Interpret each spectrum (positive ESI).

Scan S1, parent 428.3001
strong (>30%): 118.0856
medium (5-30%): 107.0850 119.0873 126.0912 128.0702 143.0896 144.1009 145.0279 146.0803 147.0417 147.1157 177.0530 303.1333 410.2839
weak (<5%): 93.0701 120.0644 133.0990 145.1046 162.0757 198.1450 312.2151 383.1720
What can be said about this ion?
Ion C23H42NO6+, likely [M+H]+ of C23H41NO6; structure open. Retention time: 255 s.
Peaks: 93.0701 C7H9+; 107.0850 C8H11+; 118.0856 C5H12NO2+; 120.0644 C4H10NO3+; 126.0912 C7H12NO+; 128.0702 C6H10NO2+; 133.0990 C10H13+; 144.1009 C7H14NO2+; 145.0279 C9H5O2+; 146.0803 C6H12NO3+; 147.1157 C11H15+; 162.0757 C6H12NO4+; 177.0530 C10H9O3+; 312.2151 C17H30NO4+ loss of C6H12O2

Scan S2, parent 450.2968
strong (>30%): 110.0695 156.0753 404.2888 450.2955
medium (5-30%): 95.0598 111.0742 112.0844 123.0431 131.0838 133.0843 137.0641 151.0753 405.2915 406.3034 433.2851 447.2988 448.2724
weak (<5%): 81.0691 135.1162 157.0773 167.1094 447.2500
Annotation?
Ion C24H40N3O5+, likely [M+H]+ of C24H39N3O5; structure open. Class: Carboxylic acids and derivatives. Retention time: 255 s.
Peaks: 81.0691 C6H9+; 95.0598 C5H7N2+; 110.0695 C5H8N3+; 123.0431 C7H7O2+; 131.0838 C10H11+; 135.1162 C10H15+; 151.0753 C9H11O2+; 156.0753 C6H10N3O2+; 404.2888 C23H38N3O3+ loss of CH2O2; 406.3034 C23H40N3O3+ loss of CO2; 450.2955 precursor

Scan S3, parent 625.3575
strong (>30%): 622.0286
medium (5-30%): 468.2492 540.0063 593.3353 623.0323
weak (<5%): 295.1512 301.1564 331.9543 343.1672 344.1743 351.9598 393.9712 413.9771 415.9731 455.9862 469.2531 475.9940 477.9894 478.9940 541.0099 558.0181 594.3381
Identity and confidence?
Ion formula probably C34H49N4O7+. This scan alone may not settle the call. Much of the strong signal is not assigned to this ion. Retention time: 255 s.

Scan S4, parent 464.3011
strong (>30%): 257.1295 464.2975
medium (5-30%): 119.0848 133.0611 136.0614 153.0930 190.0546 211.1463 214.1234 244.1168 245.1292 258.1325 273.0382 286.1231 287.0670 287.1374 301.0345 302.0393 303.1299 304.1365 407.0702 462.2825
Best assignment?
Ion formula probably C26H42NO6+. This scan alone may not settle the call. Retention time: 256 s.

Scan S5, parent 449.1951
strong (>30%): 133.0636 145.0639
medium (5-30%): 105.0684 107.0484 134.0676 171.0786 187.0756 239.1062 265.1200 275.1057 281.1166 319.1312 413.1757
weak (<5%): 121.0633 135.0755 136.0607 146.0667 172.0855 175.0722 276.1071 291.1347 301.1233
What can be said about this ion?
Ion C27H29O6+, likely [M+H]+ of C27H28O6; structure open. Retention time: 265 s.
Peaks: 105.0684 C8H9+; 107.0484 C7H7O+; 121.0633 C8H9O+; 133.0636 C9H9O+; 145.0639 C10H9O+; 171.0786 C12H11O+; 187.0756 C12H11O2+; 239.1062 C16H15O2+; 265.1200 C18H17O2+ loss of C9H12O4; 275.1057 C19H15O2+ loss of C8H14O4; 281.1166 C18H17O3+ loss of C9H12O3; 319.1312 C21H19O3+ loss of C6H10O3

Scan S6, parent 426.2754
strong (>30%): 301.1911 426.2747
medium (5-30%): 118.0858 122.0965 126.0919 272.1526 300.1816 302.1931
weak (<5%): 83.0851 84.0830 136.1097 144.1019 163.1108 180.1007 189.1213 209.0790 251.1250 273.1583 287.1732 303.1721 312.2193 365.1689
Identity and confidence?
Ion formula probably C25H36N3O3+. Retention time: 267 s.
Peaks: 118.0858 C5H12NO2+; 122.0965 C8H12N+; 144.1019 C7H14NO2+; 426.2747 precursor

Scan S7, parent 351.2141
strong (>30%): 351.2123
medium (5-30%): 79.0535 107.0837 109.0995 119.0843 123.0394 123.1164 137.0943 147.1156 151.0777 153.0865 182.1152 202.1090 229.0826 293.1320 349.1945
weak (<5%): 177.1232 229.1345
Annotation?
Ion formula probably C20H31O5+. This scan alone may not settle the call. Retention time: 269 s.

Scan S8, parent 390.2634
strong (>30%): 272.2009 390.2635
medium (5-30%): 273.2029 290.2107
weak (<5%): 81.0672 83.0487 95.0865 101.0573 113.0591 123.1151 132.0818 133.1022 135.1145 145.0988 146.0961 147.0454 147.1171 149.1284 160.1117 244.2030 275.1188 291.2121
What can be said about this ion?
Ion C23H36NO4+, likely [M+H]+ of C23H35NO4; structure open. Retention time: 270 s.
Peaks: 83.0487 C5H7O+; 113.0591 C6H9O2+; 147.1171 C11H15+; 160.1117 C11H14N+; 244.2030 C17H26N+ loss of C6H10O4; 272.2009 C18H26NO+ loss of C5H10O3; 290.2107 C18H28NO2+ loss of C5H8O2; 390.2635 precursor

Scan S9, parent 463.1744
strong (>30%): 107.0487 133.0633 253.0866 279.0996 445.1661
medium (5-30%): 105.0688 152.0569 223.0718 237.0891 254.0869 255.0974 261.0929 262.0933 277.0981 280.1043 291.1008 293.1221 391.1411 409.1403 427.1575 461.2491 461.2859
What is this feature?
Precursor loses 3 H2O to 409.1403. Low-mass fragments fit 105.0688 C8H9+. Retention time: 270 s.

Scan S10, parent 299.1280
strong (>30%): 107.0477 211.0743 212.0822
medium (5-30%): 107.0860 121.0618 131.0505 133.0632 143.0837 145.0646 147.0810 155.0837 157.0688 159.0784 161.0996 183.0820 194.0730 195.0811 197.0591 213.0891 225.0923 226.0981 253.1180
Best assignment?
Low-mass fragments fit 107.0860 C8H11+. Retention time: 280 s.

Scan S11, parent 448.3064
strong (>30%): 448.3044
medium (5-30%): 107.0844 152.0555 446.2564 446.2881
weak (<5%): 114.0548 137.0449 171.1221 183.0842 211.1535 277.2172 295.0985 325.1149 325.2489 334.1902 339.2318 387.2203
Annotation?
Ion formula probably C26H42NO5+. This scan alone may not settle the call. Retention time: 285 s.

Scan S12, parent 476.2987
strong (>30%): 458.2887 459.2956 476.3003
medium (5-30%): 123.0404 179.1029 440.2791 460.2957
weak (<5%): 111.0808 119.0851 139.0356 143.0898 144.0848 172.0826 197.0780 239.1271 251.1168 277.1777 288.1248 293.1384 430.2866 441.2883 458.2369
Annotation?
Ion C27H42NO6+, likely [M+H]+ of C27H41NO6; structure open. Retention time: 286 s.
Peaks: 119.0851 C9H11+; 197.0780 C10H13O4+; 440.2791 C27H38NO4+ loss of 2 H2O; 458.2887 C27H40NO5+ loss of H2O; 476.3003 precursor

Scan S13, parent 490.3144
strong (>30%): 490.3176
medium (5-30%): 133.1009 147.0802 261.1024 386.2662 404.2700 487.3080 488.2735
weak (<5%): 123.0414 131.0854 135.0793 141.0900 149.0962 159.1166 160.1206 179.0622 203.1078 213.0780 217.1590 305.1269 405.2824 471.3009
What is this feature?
Ion formula probably C28H44NO6+. This scan alone may not settle the call. Retention time: 286 s.
Peaks: 131.0854 C10H11+; 133.1009 C10H13+; 135.0793 C9H11O+; 141.0900 C8H13O2+; 147.0802 C10H11O+; 149.0962 C10H13O+; 159.1166 C12H15+; 217.1590 C15H21O+; 386.2662 C24H36NO3+ loss of C4H8O3; 490.3176 precursor

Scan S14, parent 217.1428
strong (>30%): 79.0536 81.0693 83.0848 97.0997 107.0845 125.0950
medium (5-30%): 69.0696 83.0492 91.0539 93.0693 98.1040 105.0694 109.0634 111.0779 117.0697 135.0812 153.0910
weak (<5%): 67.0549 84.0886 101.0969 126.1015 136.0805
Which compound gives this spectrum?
Tentatively the lipid MG 8:0;O (C11H22O5, [M+H-H2O]+). Retention time: 288 s.
Peaks: 69.0696 C5H9+ loss of C6H12O4; 79.0536 C6H7+ loss of C5H14O4; 81.0693 C6H9+ loss of C5H12O4; 83.0492 C5H7O+ loss of C6H14O3; 83.0848 C6H11+ loss of C5H10O4; 91.0539 C7H7+ loss of C4H14O4; 93.0693 C7H9+ loss of C4H12O4; 97.0997 C7H13+ loss of C4H8O4; 105.0694 C8H9+ loss of C3H12O4; 107.0845 C8H11+ loss of C3H10O4; 109.0634 C7H9O+ loss of C4H12O3; 117.0697 C9H9+ loss of C2H12O4; 125.0950 C8H13O+ loss of C3H8O3; 153.0910 C9H13O2+ loss of C2H8O2

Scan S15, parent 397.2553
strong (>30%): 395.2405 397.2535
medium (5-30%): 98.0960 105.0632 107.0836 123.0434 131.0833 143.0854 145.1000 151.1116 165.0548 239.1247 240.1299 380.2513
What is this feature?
Low-mass fragments fit 151.1116 C10H15O+, 145.1000 C11H13+, 143.0854 C11H11+, 98.0960 C6H12N+. Retention time: 291 s.

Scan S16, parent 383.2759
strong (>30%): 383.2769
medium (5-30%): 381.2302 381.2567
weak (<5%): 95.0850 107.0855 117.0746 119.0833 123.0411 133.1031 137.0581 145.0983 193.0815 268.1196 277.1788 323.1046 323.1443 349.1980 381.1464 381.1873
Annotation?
The ion is C22H39O5+. This scan alone may not settle the call. Retention time: 299 s.

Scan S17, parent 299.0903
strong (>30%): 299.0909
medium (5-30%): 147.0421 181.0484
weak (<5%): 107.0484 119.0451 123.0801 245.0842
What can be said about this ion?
Ion formula probably C17H15O5+. Retention time: 304 s.
Structure candidates for C17H14O5 [M+H]+, most likely first: Syzalterin, Cc1c(O)c(C)c2oc(-c3ccc(O)cc3)cc(=O)c2c1O: 0.19; 6,8-dimethylisogenistein, Cc1c(O)c(C)c2occ(-c3ccccc3O)c(=O)c2c1O: 0.05; none of these: 0.76
Peaks: 107.0484 C7H7O+ loss of C10H8O4; 147.0421 C9H7O2+ loss of C8H8O3; 181.0484 C9H9O4+ loss of C8H6O; 299.0909 precursor

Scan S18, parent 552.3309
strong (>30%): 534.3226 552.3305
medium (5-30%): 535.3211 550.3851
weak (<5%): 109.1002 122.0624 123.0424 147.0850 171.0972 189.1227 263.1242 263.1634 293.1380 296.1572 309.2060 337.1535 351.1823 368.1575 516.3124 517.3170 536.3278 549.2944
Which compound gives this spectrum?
Ion formula probably C33H46NO6+. This scan alone may not settle the call. Retention time: 311 s.

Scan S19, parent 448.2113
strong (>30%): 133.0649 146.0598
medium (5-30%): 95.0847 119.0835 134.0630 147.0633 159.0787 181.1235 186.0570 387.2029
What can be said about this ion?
Ion formula probably C27H30NO5+. This scan alone may not settle the call. Retention time: 319 s.
Peaks: 95.0847 C7H11+; 119.0835 C9H11+; 133.0649 C9H9O+; 146.0598 C9H8NO+; 159.0787 C11H11O+

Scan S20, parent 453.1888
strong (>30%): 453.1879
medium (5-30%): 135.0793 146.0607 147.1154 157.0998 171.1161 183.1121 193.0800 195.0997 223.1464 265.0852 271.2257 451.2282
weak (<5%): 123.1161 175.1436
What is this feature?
[M+Na]+ of C24H30O7; best candidate, uncertain: C=CCc1cc(OC)c(OC(C)C(OC(C)=O)c2ccc(OC)c(OC)c2)c(OC)c1. Retention time: 330 s.
Structure candidates for C24H30O7 [M+Na]+, most likely first: C=CCc1cc(OC)c(OC(C)C(OC(C)=O)c2ccc(OC)c(OC)c2)c(OC)c1: 0.52; none of these: 0.48
Peaks: 123.1161 C9H15+; 135.0793 C9H11O+; 147.1154 C11H15+; 157.0998 C12H13+; 171.1161 C13H15+; 195.0997 C11H15O3+; 223.1464 C17H19+; 265.0852 C17H13O3+ loss of C7H17NaO4; 453.1879 precursor

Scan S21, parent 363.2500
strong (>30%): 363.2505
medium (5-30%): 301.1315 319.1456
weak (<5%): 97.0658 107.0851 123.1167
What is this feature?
Ion formula probably C20H36NaO4+. This scan alone may not settle the call. Retention time: 338 s.

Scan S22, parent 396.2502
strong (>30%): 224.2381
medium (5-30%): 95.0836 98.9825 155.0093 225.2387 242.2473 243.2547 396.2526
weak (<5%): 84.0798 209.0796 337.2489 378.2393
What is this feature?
Ion C18H39NO6P+, likely [M+H]+ of C18H38NO6P; structure open. Retention time: 341 s.

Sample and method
Organism: Ceratotherium simum simum
Mass spectrometer: maXis
Preparation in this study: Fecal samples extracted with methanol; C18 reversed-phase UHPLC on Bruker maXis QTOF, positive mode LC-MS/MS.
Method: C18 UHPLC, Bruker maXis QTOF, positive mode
Material: feces
Extract: methanol
Title: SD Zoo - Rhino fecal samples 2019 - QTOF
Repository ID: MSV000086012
